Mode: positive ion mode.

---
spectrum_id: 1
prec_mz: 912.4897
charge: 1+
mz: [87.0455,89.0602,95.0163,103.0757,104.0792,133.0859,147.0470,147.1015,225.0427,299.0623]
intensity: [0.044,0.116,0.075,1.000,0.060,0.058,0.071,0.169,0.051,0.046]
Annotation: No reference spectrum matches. No formula scored well. Fragments with one fitting formula: 103.0757 C5H11O2+, 89.0602 C4H9O2+. Eluted at 10.7 min.

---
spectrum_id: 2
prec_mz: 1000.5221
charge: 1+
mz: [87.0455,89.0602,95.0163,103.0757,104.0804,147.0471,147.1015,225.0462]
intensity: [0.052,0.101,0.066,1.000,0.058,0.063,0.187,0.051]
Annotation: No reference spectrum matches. No formula scored well. Fragments with one fitting formula: 103.0757 C5H11O2+, 89.0602 C4H9O2+. Eluted at 10.7 min.

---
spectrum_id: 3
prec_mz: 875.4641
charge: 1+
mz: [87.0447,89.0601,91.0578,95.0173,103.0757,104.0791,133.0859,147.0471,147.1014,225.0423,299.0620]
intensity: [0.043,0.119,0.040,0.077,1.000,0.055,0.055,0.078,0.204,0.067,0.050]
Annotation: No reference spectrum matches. No formula scored well. Fragments with one fitting formula: 103.0757 C5H11O2+, 89.0601 C4H9O2+. Eluted at 10.4 min.

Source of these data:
Species: Homo sapiens
Instrument: Q Exactive
Study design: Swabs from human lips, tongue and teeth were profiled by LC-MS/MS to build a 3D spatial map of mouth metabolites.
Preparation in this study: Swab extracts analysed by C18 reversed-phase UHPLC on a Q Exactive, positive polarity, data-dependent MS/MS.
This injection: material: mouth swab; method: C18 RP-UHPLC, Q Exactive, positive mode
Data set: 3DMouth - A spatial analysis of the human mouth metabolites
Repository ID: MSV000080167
